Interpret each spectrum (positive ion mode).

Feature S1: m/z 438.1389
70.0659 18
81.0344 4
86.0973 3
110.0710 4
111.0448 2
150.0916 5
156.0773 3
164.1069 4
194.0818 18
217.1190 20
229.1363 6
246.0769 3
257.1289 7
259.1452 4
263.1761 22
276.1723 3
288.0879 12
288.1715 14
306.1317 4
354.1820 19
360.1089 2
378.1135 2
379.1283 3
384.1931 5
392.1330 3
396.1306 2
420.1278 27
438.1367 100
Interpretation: Small ions: 156.0773 C6H10N3O2+, 150.0916 C9H12NO+, 111.0448 C6H7O2+, 86.0973 C5H12N+, 81.0344 C5H5O+, 70.0659 C4H8N+. Commonly read as 70.0659 (proline immonium), though other structures fit. No confident formula. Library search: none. Retention 5.9 min.

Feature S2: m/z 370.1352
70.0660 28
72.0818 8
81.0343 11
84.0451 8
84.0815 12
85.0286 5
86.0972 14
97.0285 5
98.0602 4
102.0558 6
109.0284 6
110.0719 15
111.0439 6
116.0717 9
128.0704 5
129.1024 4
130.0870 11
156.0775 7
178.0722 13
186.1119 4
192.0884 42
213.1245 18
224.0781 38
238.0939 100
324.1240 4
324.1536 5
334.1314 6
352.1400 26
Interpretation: Mass differences fit C5H8O4 to 238.0939, C6H10O4 to 224.0781. Small ions: 156.0775 C6H10N3O2+, 130.0870 C6H12NO2+, 110.0719 C5H8N3+, 109.0284 C6H5O2+, 102.0558 C4H8NO2+, 86.0972 C5H12N+, 84.0815 C5H10N+, 84.0451 C4H6NO+, 81.0343 C5H5O+, 70.0660 C4H8N+. Commonly read as 110.0719 (histidine immonium), 70.0660 (proline immonium), though other structures fit. Formula candidates: C14H20N5O7+ (80% of fragment height). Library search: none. Retention 5.9 min.

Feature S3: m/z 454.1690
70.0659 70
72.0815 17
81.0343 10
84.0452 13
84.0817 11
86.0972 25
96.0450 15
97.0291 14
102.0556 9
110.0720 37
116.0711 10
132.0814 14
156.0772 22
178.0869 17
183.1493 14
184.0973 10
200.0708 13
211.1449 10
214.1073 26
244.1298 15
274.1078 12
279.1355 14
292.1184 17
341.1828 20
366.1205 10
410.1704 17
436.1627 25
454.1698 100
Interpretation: Mass differences fit C6H10O5 to 292.1184, C6H12O6 to 274.1078. Small ions: 156.0772 C6H10N3O2+, 132.0814 C9H10N+, 116.0711 C5H10NO2+, 110.0720 C5H8N3+, 102.0556 C4H8NO2+, 97.0291 C5H5O2+, 96.0450 C5H6NO+, 86.0972 C5H12N+, 84.0452 C4H6NO+, 81.0343 C5H5O+, 72.0815 C4H10N+, 70.0659 C4H8N+. Commonly read as 110.0720 (histidine immonium), 86.0972 (leucine or isoleucine immonium), 84.0452 (glutamate or glutamine fragment), though other structures fit. No confident formula. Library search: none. Retention 6.0 min.

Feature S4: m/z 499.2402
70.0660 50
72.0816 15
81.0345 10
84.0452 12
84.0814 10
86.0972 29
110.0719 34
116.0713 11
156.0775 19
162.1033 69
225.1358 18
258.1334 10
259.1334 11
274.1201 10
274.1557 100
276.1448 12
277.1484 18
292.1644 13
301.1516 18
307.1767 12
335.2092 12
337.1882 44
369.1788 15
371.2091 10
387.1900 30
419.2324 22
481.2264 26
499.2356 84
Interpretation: Mass differences fit C6H10O5 to 337.1882. Small ions: 162.1033 C9H12N3+, 156.0775 C6H10N3O2+, 116.0713 C5H10NO2+, 110.0719 C5H8N3+, 86.0972 C5H12N+, 84.0814 C5H10N+, 84.0452 C4H6NO+, 72.0816 C4H10N+, 70.0660 C4H8N+. Commonly read as 110.0719 (histidine immonium), 86.0972 (leucine or isoleucine immonium), 70.0660 (proline immonium), though other structures fit. Formula candidates: C22H35N4O9+ (86% of fragment height); C23H39N4O4S2+ (95% of fragment height). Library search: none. Retention 6.0 min.

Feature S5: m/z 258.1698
70.0660 17 C4H8N+
71.0501 9 C4H7O+
72.0816 7 C4H10N+
81.0341 7 C5H5O+
84.0452 8 C4H6NO+
84.0816 9 C5H10N+
86.0972 24 C5H12N+
111.0448 9 C6H7O2+
125.0241 10 C6H5O3+
126.0558 7 C6H8NO2+
126.0922 7 C7H12NO+
130.0866 10 C6H12NO2+
133.0324 10
135.0922 63
142.0504 44 C6H8NO3+
143.0583 64
144.1389 7 C8H18NO+
153.0914 13 C9H13O2+
156.1386 11 C9H18NO+
180.0854 7
194.0823 7
212.0929 10
212.1282 39 C11H18NO3+
222.0770 9
230.1396 7 C11H20NO4+
240.1658 8
241.1347 32
258.1707 100 C13H24NO4+ precursor
Interpretation: Tentative composition C13H24NO4+. (p = 0.58). Retention 6.0 min.

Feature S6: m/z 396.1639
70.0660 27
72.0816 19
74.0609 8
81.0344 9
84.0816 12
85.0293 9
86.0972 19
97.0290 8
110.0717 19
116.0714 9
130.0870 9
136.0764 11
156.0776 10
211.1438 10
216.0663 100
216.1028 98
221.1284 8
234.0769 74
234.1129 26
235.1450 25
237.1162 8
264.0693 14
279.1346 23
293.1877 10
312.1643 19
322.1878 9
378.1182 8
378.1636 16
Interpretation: Mass differences fit C6H10O5 to 234.1129, C6H12O6 to 216.1028. Small ions: 156.0776 C6H10N3O2+, 136.0764 C8H10NO+, 130.0870 C6H12NO2+, 116.0714 C5H10NO2+, 110.0717 C5H8N3+, 97.0290 C5H5O2+, 86.0972 C5H12N+, 85.0293 C4H5O2+, 84.0816 C5H10N+, 74.0609 C3H8NO+, 72.0816 C4H10N+. Commonly read as 110.0717 (histidine immonium), 86.0972 (leucine or isoleucine immonium), though other structures fit. No confident formula. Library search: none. Retention 6.0 min.

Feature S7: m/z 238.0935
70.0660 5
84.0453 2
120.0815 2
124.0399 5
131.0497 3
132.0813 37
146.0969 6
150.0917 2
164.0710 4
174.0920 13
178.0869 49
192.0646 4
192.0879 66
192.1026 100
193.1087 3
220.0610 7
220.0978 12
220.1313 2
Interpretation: Tentative composition C9H12N5O3+. The call may need more than this one scan. Some main peaks are unassigned, so the spectrum may be mixed. Retention 6.0 min.

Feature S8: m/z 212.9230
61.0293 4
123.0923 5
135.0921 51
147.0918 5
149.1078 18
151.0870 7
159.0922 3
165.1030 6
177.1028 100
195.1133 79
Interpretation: No confident formula. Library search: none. Retention 6.0 min.

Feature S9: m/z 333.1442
70.0659 18 C4H8N+
72.0816 43 C4H10N+
73.0849 11
86.0972 100 C5H12N+
87.1004 35
96.0453 4 C5H6NO+
110.0721 6
111.0445 4 C6H7O2+
144.1023 12 C7H14NO2+
148.1125 7 C10H14N+
158.1179 16 C8H16NO2+
178.1005 4
183.0658 16 C9H11O4+
185.1653 51
186.1689 77
191.0822 6 C10H11N2O2+
201.0762 9 C9H13O5+
213.1604 4
214.1634 12
216.1241 9
216.1441 5
221.1293 6 C12H17N2O2+
243.1506 9 C15H19N2O+
267.1349 18 C13H19N2O4+
271.1447 23 C16H19N2O2+
315.0987 7
315.1369 17
333.1473 62 C17H21N2O5+ precursor
Interpretation: Tentative composition C17H21N2O5+. Another ion of the same compound would help confirm this. (p = 0.66). Retention 6.0 min.

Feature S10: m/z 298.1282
56.0503 15 C3H6N+
70.0660 42 C4H8N+
72.0816 23 C4H10N+
74.0608 16 C3H8NO+
84.0451 13 C4H6NO+
84.0817 9 C5H10N+
86.0972 34 C5H12N+
96.0451 100 C5H6NO+
97.0293 11 C5H5O2+
97.0484 46
102.0556 24 C4H8NO2+
110.0718 14
117.0551 25 C5H9O3+
120.0661 23 C4H10NO3+
120.0811 8 C8H10N+
121.0702 9
156.0775 9
165.1023 7
166.0868 51 C9H12NO2+
178.0870 8 C10H12NO2+
182.0813 8 C9H12NO3+
234.1136 12 C13H16NO3+
252.1242 13 C13H18NO4+
252.1596 39
254.1217 11
262.1073 12
280.1189 43 C14H18NO5+
281.1161 8
Interpretation: Tentative composition C14H20NO6+. (p = 0.52). Retention 6.0 min.

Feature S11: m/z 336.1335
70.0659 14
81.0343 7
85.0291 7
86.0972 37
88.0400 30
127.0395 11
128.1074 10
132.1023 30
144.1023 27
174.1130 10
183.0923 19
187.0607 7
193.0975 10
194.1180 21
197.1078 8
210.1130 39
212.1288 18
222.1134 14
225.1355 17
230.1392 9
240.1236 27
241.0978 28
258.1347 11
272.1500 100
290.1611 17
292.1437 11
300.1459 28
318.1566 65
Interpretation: Small ions: 174.1130 C8H16NO3+, 144.1023 C7H14NO2+, 132.1023 C6H14NO2+, 128.1074 C7H14NO+, 127.0395 C6H7O3+, 88.0400 C3H6NO2+, 86.0972 C5H12N+, 85.0291 C4H5O2+, 81.0343 C5H5O+, 70.0659 C4H8N+. Commonly read as 86.0972 (leucine or isoleucine immonium), though other structures fit. No confident formula. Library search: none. Retention 6.0 min.

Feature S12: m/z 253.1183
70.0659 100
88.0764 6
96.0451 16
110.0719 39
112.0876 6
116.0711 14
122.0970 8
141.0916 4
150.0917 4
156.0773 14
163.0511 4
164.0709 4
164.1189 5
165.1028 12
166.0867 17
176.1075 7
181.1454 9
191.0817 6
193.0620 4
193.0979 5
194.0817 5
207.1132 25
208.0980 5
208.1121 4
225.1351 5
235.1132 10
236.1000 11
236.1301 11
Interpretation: Mass differences fit CH2O2 to 207.1132. Small ions: 165.1028 C9H13N2O+, 122.0970 C8H12N+, 116.0711 C5H10NO2+, 112.0876 C5H10N3+, 110.0719 C5H8N3+, 96.0451 C5H6NO+, 88.0764 C4H10NO+, 70.0659 C4H8N+. Commonly read as 110.0719 (histidine immonium), 70.0659 (proline immonium), though other structures fit. No confident formula. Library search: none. Retention 6.0 min.

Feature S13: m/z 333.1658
70.0659 20 C4H8N+
72.0816 39 C4H10N+
73.0849 12
81.0343 5 C5H5O+
86.0972 100 C5H12N+
87.1005 44
96.0450 5 C5H6NO+
110.0717 9
111.0447 5 C6H7O2+
130.0871 5 C6H12NO2+
143.1184 5 C7H15N2O+
144.1023 18 C7H14NO2+
148.1125 9 C10H14N+
158.1183 21 C8H16NO2+
183.0658 17 C9H11O4+
185.1655 54 C10H21N2O+
186.1689 81
191.0821 7
201.0760 10 C9H13O5+
214.1640 13
216.1234 11 C10H18NO4+
221.1294 9 C12H17N2O2+
231.0659 5
243.1505 12
267.1347 22 C13H19N2O4+
271.1448 27
315.0983 7
315.1351 26
Interpretation: Tentative composition C14H25N2O7+. (p = 0.51). Retention 6.0 min.

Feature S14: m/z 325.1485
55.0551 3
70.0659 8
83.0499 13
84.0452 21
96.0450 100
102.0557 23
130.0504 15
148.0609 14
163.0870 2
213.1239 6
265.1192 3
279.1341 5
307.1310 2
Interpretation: Small ions: 130.0504 C5H8NO3+, 102.0557 C4H8NO2+, 96.0450 C5H6NO+, 84.0452 C4H6NO+, 83.0499 C5H7O+, 70.0659 C4H8N+. Commonly read as 84.0452 (glutamate or glutamine fragment), though other structures fit. No confident formula. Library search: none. Retention 6.0 min.

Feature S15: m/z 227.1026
61.0115 2
70.0659 34 C4H8N+
84.0451 46 C4H6NO+
86.0972 8 C5H12N+
87.0270 4
116.0711 100 C5H10NO2+
133.0322 71
149.0711 2
153.0916 3
167.0814 2
181.0709 4
181.0975 16 C9H13N2O2+
191.0820 5 C10H11N2O2+
209.0647 4
209.0932 11 C10H13N2O3+
209.1270 3
210.0770 2
227.1044 25 C10H15N2O4+ precursor
Interpretation: Ion C10H15N2O4+, likely [M+H]+ of C10H14N2O4; structure open. (p = 0.88). Retention 6.0 min.

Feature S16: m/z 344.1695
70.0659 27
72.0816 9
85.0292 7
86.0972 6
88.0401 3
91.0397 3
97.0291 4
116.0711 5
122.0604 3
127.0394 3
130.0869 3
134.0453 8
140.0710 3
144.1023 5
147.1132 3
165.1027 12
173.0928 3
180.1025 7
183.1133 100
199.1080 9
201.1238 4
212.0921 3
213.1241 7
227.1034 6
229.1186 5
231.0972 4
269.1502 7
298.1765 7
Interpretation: Small ions: 165.1027 C9H13N2O+, 86.0972 C5H12N+, 85.0292 C4H5O2+, 72.0816 C4H10N+, 70.0659 C4H8N+. Commonly read as 70.0659 (proline immonium), though other structures fit. No confident formula. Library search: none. Retention 6.0 min.

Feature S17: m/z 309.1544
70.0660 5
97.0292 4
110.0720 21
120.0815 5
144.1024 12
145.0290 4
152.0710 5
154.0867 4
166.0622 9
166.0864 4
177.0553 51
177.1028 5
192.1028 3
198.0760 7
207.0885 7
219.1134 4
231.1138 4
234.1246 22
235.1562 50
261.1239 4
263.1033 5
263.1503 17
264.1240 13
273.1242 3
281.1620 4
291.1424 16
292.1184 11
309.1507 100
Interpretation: Mass differences fit CH2O2 to 263.1503, C2H2O3 to 235.1562, C2H5NO2 to 234.1246. Small ions: 154.0867 C8H12NO2+, 152.0710 C8H10NO2+, 144.1024 C7H14NO2+, 120.0815 C8H10N+, 110.0720 C5H8N3+, 97.0292 C5H5O2+, 70.0660 C4H8N+. Commonly read as 110.0720 (histidine immonium), though other structures fit. No confident formula. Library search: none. Retention 6.0 min.

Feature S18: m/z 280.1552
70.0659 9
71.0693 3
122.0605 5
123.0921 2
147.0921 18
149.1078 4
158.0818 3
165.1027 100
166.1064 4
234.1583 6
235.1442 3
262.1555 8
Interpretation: Small ions: 147.0921 C9H11N2+, 70.0659 C4H8N+. No confident formula. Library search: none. Retention 6.0 min.

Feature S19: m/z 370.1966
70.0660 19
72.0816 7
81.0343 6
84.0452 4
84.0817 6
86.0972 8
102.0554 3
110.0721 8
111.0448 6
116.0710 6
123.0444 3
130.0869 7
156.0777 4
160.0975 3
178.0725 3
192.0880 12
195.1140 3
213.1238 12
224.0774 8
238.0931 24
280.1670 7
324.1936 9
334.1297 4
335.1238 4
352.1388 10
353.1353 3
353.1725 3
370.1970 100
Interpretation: Mass differences fit NH3 to 353.1725, CH2O2 to 324.1936. Small ions: 160.0975 C7H14NO3+, 156.0777 C6H10N3O2+, 130.0869 C6H12NO2+, 123.0444 C7H7O2+, 116.0710 C5H10NO2+, 111.0448 C6H7O2+, 110.0721 C5H8N3+, 102.0554 C4H8NO2+, 86.0972 C5H12N+, 84.0817 C5H10N+, 84.0452 C4H6NO+, 81.0343 C5H5O+, 72.0816 C4H10N+, 70.0660 C4H8N+. Commonly read as 110.0721 (histidine immonium), 86.0972 (leucine or isoleucine immonium), 84.0817 (lysine or pipecolate immonium), though other structures fit. No confident formula. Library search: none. Retention 6.0 min.

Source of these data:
Source given for the study: cereal vinegar sediment (food)
Mass spectrometer: Q Exactive HF-X
Preparation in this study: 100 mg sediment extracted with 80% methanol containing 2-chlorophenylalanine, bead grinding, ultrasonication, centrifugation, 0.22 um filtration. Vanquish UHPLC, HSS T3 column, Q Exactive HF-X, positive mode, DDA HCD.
This injection: material: cereal vinegar sediment; extract: 80% methanol; method: positive mode, HSS T3, Q Exactive HF-X
Study: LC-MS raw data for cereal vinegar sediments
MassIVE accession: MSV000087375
